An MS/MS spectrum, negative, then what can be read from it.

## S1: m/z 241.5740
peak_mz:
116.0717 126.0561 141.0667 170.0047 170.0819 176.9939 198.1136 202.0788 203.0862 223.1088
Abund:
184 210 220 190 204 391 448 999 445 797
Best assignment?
Unknown. The spectrum may be mixed. Observed at 0.6 min. Energy setting: 30.

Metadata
Mass spectrometer: Thermo Orbitrap Exploris 120
Preparation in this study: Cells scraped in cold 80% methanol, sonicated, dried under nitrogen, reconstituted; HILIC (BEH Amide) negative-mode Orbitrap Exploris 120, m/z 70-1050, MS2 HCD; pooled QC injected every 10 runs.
Run type: pooled QC
This injection: chromatography: HILIC; ACQUITY UPLC BEH Amide (150 x 2.1 mm, 1.7 μm); material: Tumor cells
Study: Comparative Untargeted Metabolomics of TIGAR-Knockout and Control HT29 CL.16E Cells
